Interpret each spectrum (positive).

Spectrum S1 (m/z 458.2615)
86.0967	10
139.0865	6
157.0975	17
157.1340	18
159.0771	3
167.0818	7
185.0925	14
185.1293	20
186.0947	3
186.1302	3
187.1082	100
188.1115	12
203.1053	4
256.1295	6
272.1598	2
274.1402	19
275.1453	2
[M+H]+ of C20H35N5O7; a weak lead is CC(C)CC(NC(=O)C(C)NC(=O)C1CCCN1C(=O)C(N)CO)C(=O)NC(C)C(=O)O or something close to it. Likely class: Polypeptides. (p = 0.52). Retention time: 3.1 min.
Peak assignments: 274.1402 C11H20N3O5+ | 256.1295 C11H18N3O4+ | 187.1082 C8H15N2O3+ | 185.1293 C9H17N2O2+ | 185.0925 C8H13N2O3+ | 167.0818 C8H11N2O2+ | 157.1340 C8H17N2O+ | 157.0975 C7H13N2O2+ | 139.0865 C7H11N2O+ | 86.0967 C5H12N+

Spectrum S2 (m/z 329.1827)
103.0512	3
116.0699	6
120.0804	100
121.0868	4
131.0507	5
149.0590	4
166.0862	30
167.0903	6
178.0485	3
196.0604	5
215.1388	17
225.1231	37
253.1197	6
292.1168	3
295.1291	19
Fragments with one fitting formula: 120.0804 C8H10N+. Possible markers: 120.0804 (phenylalanine immonium). Tentative formulas, best first: C14H25N4O5+ (score 0.13, explains 72%). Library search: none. Retention time: 1.3 min.

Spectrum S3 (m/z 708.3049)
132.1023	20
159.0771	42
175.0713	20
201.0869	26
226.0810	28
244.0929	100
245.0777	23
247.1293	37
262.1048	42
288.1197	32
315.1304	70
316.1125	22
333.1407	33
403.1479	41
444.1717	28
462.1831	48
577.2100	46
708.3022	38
Fragments with one fitting formula: 132.1023 C6H14NO2+. No confident formula. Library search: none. Retention time: 3.2 min.

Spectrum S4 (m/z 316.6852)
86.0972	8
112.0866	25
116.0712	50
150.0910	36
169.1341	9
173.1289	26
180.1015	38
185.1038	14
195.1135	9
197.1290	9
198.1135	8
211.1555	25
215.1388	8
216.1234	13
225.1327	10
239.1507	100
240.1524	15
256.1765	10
Fragments with one fitting formula: 116.0712 C5H10NO2+, 112.0866 C5H10N3+, 86.0972 C5H12N+. No confident formula. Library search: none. Retention time: 3.3 min.

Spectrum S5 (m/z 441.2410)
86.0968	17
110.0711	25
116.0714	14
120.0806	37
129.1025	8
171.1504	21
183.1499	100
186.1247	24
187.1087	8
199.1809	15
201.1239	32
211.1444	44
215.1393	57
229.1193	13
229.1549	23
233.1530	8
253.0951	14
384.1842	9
Fragments with one fitting formula: 129.1025 C6H13N2O+, 120.0806 C8H10N+, 116.0714 C5H10NO2+, 110.0711 C5H8N3+, 86.0968 C5H12N+. Possible markers: 120.0806 (phenylalanine immonium), 110.0711 (histidine immonium), 86.0968 (leucine or isoleucine immonium). No confident formula. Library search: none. Retention time: 3.7 min.

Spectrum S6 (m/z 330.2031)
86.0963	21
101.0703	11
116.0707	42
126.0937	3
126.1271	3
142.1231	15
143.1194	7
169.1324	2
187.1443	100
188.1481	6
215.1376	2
Ion C15H28N3O5+, likely [M+H]+ of C15H27N3O5; structure open. Likely class: Carboxylic acids and derivatives. (p = 0.99). Retention time: 3.3 min.
Peak assignments: 187.1443 C9H19N2O2+ | 142.1231 C8H16NO+ | 116.0707 C5H10NO2+ | 101.0703 C4H9N2O+ | 86.0963 C5H12N+
Ranked candidates for C15H27N3O5 [M+H]+: 0.11 Thr-Ile-Pro, CCC(C)C(NC(=O)C(N)C(C)O)C(=O)N1CCCC1C(=O)O | 0.05 Thr-Leu-Pro, CC(C)CC(NC(=O)C(N)C(C)O)C(=O)N1CCCC1C(=O)O | 0.84 something else

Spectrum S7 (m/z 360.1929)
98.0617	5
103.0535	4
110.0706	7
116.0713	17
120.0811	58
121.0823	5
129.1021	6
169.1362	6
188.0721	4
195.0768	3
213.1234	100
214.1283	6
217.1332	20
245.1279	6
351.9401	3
Likely Phe-Pro-Pro, NC(Cc1ccccc1)C(=O)N1CCCC1C(=O)N1CCCC1C(=O)O or a close isomer (C19H25N3O4, [M+H]+). Likely class: Polypeptides. (p = 0.75). Retention time: 3.5 min.
Peak assignments: 245.1279 C14H17N2O2+ | 217.1332 C13H17N2O+ | 213.1234 C10H17N2O3+ | 129.1021 C6H13N2O+ | 120.0811 C8H10N+ | 116.0713 C5H10NO2+ | 110.0706 C5H8N3+
Ranked candidates for C19H25N3O4 [M+H]+: 0.75 Phe-Pro-Pro, NC(Cc1ccccc1)C(=O)N1CCCC1C(=O)N1CCCC1C(=O)O | 0.25 something else

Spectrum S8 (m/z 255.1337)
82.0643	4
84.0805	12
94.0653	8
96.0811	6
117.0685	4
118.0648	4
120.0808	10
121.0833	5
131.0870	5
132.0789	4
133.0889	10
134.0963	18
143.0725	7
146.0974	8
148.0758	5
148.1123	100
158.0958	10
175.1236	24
Ion C12H19N2O4+, likely [M+H]+ of C12H18N2O4; structure open. (p = 0.90). Retention time: 2.4 min.
Peak assignments: 175.1236 C11H15N2+ (CH4O4 lost) | 158.0958 C11H12N+ (CH7NO4 lost) | 148.1123 C10H14N+ | 148.0758 C9H10NO+ | 146.0974 C10H12N+ | 134.0963 C9H12N+ | 120.0808 C8H10N+ | 96.0811 C6H10N+ | 94.0653 C6H8N+ | 84.0805 C5H10N+ | 82.0643 C5H8N+
Ranked candidates for C12H18N2O4 [M+H]+: 0.30 pyrraline, NC(CCCCn1c(C=O)ccc1CO)C(=O)O | 0.70 something else

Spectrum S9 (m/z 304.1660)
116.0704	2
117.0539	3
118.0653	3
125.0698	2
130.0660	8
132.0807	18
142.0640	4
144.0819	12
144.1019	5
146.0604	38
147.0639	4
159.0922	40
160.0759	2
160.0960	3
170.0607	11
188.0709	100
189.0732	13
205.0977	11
[M+H]+ of C16H21N3O3; a weak lead is Val-trp, CC(C)C(N)C(=O)NC(Cc1c[nH]c2ccccc12)C(=O)O or something close to it. Likely class: Carboxylic acids and derivatives. (p = 0.63). Retention time: 3.6 min.
Peak assignments: 205.0977 C11H13N2O2+ (C5H9NO lost) | 188.0709 C11H10NO2+ | 170.0607 C11H8NO+ | 159.0922 C10H11N2+ | 146.0604 C9H8NO+ | 144.1019 C7H14NO2+ | 132.0807 C9H10N+ | 130.0660 C9H8N+
Ranked candidates for C16H21N3O3 [M+H]+: 0.63 Val-trp, CC(C)C(N)C(=O)NC(Cc1c[nH]c2ccccc12)C(=O)O | 0.07 2-(2-aminopentanoylamino)-3-(1H-indol-3-yl)propanoic acid, CCCC(N)C(=O)NC(Cc1c[nH]c2ccccc12)C(=O)O | 0.04 tryptophylvaline, CC(C)C(NC(=O)C(N)Cc1c[nH]c2ccccc12)C(=O)O | 0.26 something else

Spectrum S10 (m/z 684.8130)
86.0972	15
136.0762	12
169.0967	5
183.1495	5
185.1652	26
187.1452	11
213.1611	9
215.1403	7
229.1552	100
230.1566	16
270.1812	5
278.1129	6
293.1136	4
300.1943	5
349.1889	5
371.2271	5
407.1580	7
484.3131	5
Fragments with one fitting formula: 136.0762 C8H10NO+, 86.0972 C5H12N+. Possible markers: 86.0972 (leucine or isoleucine immonium). No confident formula. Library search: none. Retention time: 4.0 min.

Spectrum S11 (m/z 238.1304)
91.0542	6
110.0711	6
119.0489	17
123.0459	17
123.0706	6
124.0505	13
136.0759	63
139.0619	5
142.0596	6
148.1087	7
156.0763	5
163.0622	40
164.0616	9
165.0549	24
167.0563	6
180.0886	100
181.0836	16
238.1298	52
Fragments with one fitting formula: 148.1087 C5H14N3O2+, 124.0505 C5H6N3O+, 110.0711 C5H8N3+, 91.0542 C7H7+. Tentative formulas, best first: C10H16N5O2+ (score 0.11, explains 69%). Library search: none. Retention time: 1.1 min.

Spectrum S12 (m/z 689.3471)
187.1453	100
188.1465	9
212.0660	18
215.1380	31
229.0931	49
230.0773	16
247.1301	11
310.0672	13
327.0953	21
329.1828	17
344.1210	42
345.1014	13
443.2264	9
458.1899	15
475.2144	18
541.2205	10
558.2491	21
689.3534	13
Ion C28H49N8O12+, likely [M+H]+ of C28H48N8O12; structure open. (p = 0.77). Retention time: 3.5 min.
Peak assignments: 689.3534 precursor | 541.2205 C17H33N8O12+ | 475.2144 C18H31N6O9+ | 344.1210 C12H18N5O7+ | 230.0773 C8H12N3O5+ | 229.0931 C8H13N4O4+ | 212.0660 C8H10N3O4+ | 187.1453 C9H19N2O2+

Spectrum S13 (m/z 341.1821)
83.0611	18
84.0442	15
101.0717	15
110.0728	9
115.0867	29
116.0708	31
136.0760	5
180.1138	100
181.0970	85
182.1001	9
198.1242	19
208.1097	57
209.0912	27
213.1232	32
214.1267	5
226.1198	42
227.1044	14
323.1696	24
Likely Pro-Gln-Pro, NC(=O)CCC(NC(=O)C1CCCN1)C(=O)N1CCCC1C(=O)O or a close isomer (C15H24N4O5, [M+H]+). Likely class: Polypeptides. (p = 0.74). Retention time: 0.9 min.
Peak assignments: 213.1232 C10H17N2O3+ | 208.1097 C12H16O3+• | 198.1242 C9H16N3O2+ | 181.0970 C9H13N2O2+ | 180.1138 C9H14N3O+ | 136.0760 C8H10NO+ | 116.0708 C5H10NO2+ | 115.0867 C5H11N2O+ | 101.0717 C4H9N2O+ | 84.0442 C4H6NO+ | 83.0611 C4H7N2+
Ranked candidates for C15H24N4O5 [M+H]+: 0.74 Pro-Gln-Pro, NC(=O)CCC(NC(=O)C1CCCN1)C(=O)N1CCCC1C(=O)O | 0.26 something else

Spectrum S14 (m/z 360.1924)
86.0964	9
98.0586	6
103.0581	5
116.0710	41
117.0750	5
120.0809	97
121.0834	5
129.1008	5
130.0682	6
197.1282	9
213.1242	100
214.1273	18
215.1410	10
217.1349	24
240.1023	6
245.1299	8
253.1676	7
Likely Phe-Pro-Pro, NC(Cc1ccccc1)C(=O)N1CCCC1C(=O)N1CCCC1C(=O)O or a close isomer (C19H25N3O4, [M+H]+). Likely class: Polypeptides. (p = 0.75). Retention time: 3.4 min.
Peak assignments: 240.1023 C15H14NO2+ | 215.1410 C13H17N3+• | 213.1242 C10H17N2O3+ | 197.1282 C10H17N2O2+ | 120.0809 C8H10N+ | 116.0710 C5H10NO2+ | 86.0964 C5H12N+
Ranked candidates for C19H25N3O4 [M+H]+: 0.75 Phe-Pro-Pro, NC(Cc1ccccc1)C(=O)N1CCCC1C(=O)N1CCCC1C(=O)O | 0.25 something else

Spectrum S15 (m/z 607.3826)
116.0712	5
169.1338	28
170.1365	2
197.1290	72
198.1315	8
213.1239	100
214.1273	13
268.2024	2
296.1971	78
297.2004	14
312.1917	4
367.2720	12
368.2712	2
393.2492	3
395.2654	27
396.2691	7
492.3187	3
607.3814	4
[M+H]+ of C30H50N6O7; a weak lead is CC(C)C(NC(=O)C1CCCN1)C(=O)NC(C(=O)NC(C(=O)N1CCCC1C(=O)N1CCCC1C(=O)O)C(C)C)C(C)C or something close to it. Likely class: Polypeptides. (p = 0.65). Retention time: 3.8 min.
Peak assignments: 607.3814 precursor | 395.2654 C20H35N4O4+ | 296.1971 C15H26N3O3+ | 213.1239 C10H17N2O3+ | 197.1290 C10H17N2O2+ | 169.1338 C9H17N2O+ | 116.0712 C5H10NO2+
Ranked candidates for C30H50N6O7 [M+H]+: 0.65 CC(C)C(NC(=O)C1CCCN1)C(=O)NC(C(=O)NC(C(=O)N1CCCC1C(=O)N1CCCC1C(=O)O)C(C)C)C(C)C | 0.04 CC(C)C(N)C(=O)N1CCCC1C(=O)NC(C(=O)NC(C(=O)N1CCCC1C(=O)N1CCCC1C(=O)O)C(C)C)C(C)C (in silico) | 0.31 something else

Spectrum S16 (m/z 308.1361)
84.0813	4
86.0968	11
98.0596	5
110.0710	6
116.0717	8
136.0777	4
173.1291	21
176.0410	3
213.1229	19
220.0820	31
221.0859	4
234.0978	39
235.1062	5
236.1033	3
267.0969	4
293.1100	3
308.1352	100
Fragments with one fitting formula: 110.0710 C5H8N3+, 86.0968 C5H12N+, 84.0813 C5H10N+. Possible markers: 110.0710 (histidine immonium), 86.0968 (leucine or isoleucine immonium). No confident formula. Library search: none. Retention time: 1.0 min.

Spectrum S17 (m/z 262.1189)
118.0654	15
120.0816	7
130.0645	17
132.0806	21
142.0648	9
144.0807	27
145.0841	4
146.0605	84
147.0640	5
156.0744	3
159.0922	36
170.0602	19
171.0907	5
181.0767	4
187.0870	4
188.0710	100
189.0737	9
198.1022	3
Likely Glycyl-tryptophan, NCC(=O)NC(Cc1c[nH]c2ccccc12)C(=O)O or a close isomer (C13H15N3O3, [M+H]+). Likely class: Carboxylic acids and derivatives. (p = 0.71). Retention time: 3.3 min.
Peak assignments: 188.0710 C11H10NO2+ (C2H6N2O lost) | 170.0602 C11H8NO+ (C2H8N2O2 lost) | 159.0922 C10H11N2+ | 146.0605 C9H8NO+ | 144.0807 C10H10N+ | 142.0648 C10H8N+ | 132.0806 C9H10N+ | 130.0645 C9H8N+ | 120.0816 C8H10N+ | 118.0654 C8H8N+
Ranked candidates for C13H15N3O3 [M+H]+: 0.71 Glycyl-tryptophan, NCC(=O)NC(Cc1c[nH]c2ccccc12)C(=O)O | 0.29 something else

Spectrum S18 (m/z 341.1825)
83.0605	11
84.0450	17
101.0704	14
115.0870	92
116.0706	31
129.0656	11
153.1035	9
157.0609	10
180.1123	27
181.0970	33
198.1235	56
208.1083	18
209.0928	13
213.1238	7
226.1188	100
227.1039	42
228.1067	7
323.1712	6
Likely Pro-Gln-Pro, NC(=O)CCC(NC(=O)C1CCCN1)C(=O)N1CCCC1C(=O)O or a close isomer (C15H24N4O5, [M+H]+). Likely class: Polypeptides. (p = 0.77). Retention time: 0.9 min.
Peak assignments: 323.1712 C15H23N4O4+ (H2O lost) | 226.1188 C10H16N3O3+ | 213.1238 C10H17N2O3+ | 209.0928 C10H13N2O3+ | 208.1083 C10H14N3O2+ | 198.1235 C9H16N3O2+ | 181.0970 C9H13N2O2+ | 180.1123 C9H14N3O+ | 157.0609 C6H9N2O3+ | 129.0656 C5H9N2O2+ | 116.0706 C5H10NO2+ | 115.0870 C5H11N2O+ | 101.0704 C4H9N2O+ | 84.0450 C4H6NO+ | 83.0605 C4H7N2+
Ranked candidates for C15H24N4O5 [M+H]+: 0.77 Pro-Gln-Pro, NC(=O)CCC(NC(=O)C1CCCN1)C(=O)N1CCCC1C(=O)O | 0.23 something else

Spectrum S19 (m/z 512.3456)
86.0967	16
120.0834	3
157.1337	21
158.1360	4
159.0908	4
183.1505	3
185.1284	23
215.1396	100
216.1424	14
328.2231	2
Tentative composition C25H46N5O6+. Likely class: Polypeptides. (p = 0.76). Retention time: 4.2 min.
Peak assignments: 215.1396 C10H19N2O3+ | 185.1284 C9H17N2O2+ | 157.1337 C8H17N2O+ | 86.0967 C5H12N+

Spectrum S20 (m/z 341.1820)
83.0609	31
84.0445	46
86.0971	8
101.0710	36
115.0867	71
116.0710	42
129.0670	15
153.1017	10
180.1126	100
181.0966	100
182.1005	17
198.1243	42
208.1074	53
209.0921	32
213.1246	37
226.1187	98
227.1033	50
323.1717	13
Likely Pro-Gln-Pro, NC(=O)CCC(NC(=O)C1CCCN1)C(=O)N1CCCC1C(=O)O or a close isomer (C15H24N4O5, [M+H]+). Likely class: Polypeptides. (p = 0.76). Retention time: 0.9 min.
Peak assignments: 323.1717 C15H23N4O4+ (H2O lost) | 227.1033 C10H15N2O4+ | 226.1187 C10H16N3O3+ | 209.0921 C10H13N2O3+ | 208.1074 C10H14N3O2+ | 198.1243 C9H16N3O2+ | 181.0966 C9H13N2O2+ | 180.1126 C9H14N3O+ | 153.1017 C8H13N2O+ | 116.0710 C5H10NO2+ | 115.0867 C5H11N2O+ | 101.0710 C4H9N2O+ | 86.0971 C5H12N+ | 84.0445 C4H6NO+ | 83.0609 C4H7N2+
Ranked candidates for C15H24N4O5 [M+H]+: 0.76 Pro-Gln-Pro, NC(=O)CCC(NC(=O)C1CCCN1)C(=O)N1CCCC1C(=O)O | 0.24 something else

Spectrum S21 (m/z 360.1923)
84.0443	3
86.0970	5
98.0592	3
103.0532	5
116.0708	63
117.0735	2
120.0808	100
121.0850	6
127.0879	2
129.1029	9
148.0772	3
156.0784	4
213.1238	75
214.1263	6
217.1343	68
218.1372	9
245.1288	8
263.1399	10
Likely Phe-Pro-Pro, NC(Cc1ccccc1)C(=O)N1CCCC1C(=O)N1CCCC1C(=O)O or a close isomer (C19H25N3O4, [M+H]+). Likely class: Polypeptides. (p = 0.75). Retention time: 3.6 min.
Peak assignments: 263.1399 C14H19N2O3+ (C5H7NO lost) | 245.1288 C14H17N2O2+ | 217.1343 C13H17N2O+ | 213.1238 C10H17N2O3+ | 129.1029 C6H13N2O+ | 120.0808 C8H10N+ | 116.0708 C5H10NO2+ | 86.0970 C5H12N+
Ranked candidates for C19H25N3O4 [M+H]+: 0.75 Phe-Pro-Pro, NC(Cc1ccccc1)C(=O)N1CCCC1C(=O)N1CCCC1C(=O)O | 0.25 something else

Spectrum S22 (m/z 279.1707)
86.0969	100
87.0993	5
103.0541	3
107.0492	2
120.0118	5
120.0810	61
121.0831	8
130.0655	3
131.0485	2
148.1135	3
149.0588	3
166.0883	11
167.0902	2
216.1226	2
[M+H]+ of C15H22N2O3; a weak lead is H-Leu-Phe-OH, CC(C)CC(N)C(=O)NC(Cc1ccccc1)C(=O)O or something close to it. Likely class: Carboxylic acids and derivatives. (p = 0.52). Retention time: 3.7 min.
Peak assignments: 120.0810 C8H10N+ | 86.0969 C5H12N+
Ranked candidates for C15H22N2O3 [M+H]+: 0.52 H-Leu-Phe-OH, CC(C)CC(N)C(=O)NC(Cc1ccccc1)C(=O)O | 0.06 H-Ile-Phe, CCC(C)C(N)C(=O)NC(Cc1ccccc1)C(=O)O | 0.42 something else

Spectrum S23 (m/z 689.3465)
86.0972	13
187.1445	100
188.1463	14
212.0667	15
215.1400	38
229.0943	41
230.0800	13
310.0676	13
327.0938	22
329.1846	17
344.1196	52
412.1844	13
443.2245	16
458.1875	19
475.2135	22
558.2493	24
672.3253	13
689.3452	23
Ion C28H49N8O12+, likely [M+H]+ of C28H48N8O12; structure open. (p = 0.77). Retention time: 3.5 min.
Peak assignments: 689.3452 precursor | 475.2135 C18H31N6O9+ | 458.1875 C18H28N5O9+ | 329.1846 C15H21N8O+ | 230.0800 C11H10N4O2+• | 215.1400 C10H19N2O3+ | 212.0667 C8H10N3O4+ | 187.1445 C9H19N2O2+ | 86.0972 C5H12N+

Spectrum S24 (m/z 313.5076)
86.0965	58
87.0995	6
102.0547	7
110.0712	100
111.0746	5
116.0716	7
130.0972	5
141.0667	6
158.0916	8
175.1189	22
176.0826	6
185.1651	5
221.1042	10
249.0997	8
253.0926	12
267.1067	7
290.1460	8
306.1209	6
Fragments with one fitting formula: 110.0712 C5H8N3+, 102.0547 C4H8NO2+, 86.0965 C5H12N+. Possible markers: 110.0712 (histidine immonium), 86.0965 (leucine or isoleucine immonium). No confident formula. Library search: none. Retention time: 3.1 min.

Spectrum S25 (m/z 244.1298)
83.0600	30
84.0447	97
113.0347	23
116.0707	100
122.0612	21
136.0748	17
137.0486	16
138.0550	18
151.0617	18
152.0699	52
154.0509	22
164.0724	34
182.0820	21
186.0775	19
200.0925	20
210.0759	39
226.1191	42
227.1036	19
Tentative composition C10H18N3O4+. Likely class: Carboxylic acids and derivatives. (p = 0.83). Retention time: 0.6 min.
Peak assignments: 227.1036 C10H15N2O4+ (NH3 lost) | 226.1191 C10H16N3O3+ (H2O lost) | 200.0925 C9H14NO4+ (CH4N2 lost) | 182.0820 C9H12NO3+ (CH6N2O lost) | 154.0509 C7H8NO3+ (C3H10N2O lost) | 152.0699 C8H10NO2+ (C2H8N2O2 lost) | 138.0550 C7H8NO2+ | 116.0707 C5H10NO2+ | 113.0347 C4H5N2O2+ | 84.0447 C4H6NO+ | 83.0600 C4H7N2+

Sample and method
Organism or sample type: Kyphosus
Acquired on: maXis
Study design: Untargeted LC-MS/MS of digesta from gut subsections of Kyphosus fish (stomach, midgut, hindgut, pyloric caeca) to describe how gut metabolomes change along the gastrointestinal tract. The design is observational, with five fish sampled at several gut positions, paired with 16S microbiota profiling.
Preparation in this study: Digesta homogenized in 50% MeOH/H2O (1:20 w/v), extracted at 4 C, dried, reconstituted with sulfadimethoxine internal standard. Kinetex polar C18 column, water/acetonitrile with 0.1% formic acid, Bruker maXis HD qToF, ESI positive, DDA.
Run details: material: gut digesta; extract: 50% MeOH/H2O; method: polar C18, ESI positive, DDA, maXis HD; gut section: midgut 2
Project: Fishgut Samples from Kona June 2019
Repository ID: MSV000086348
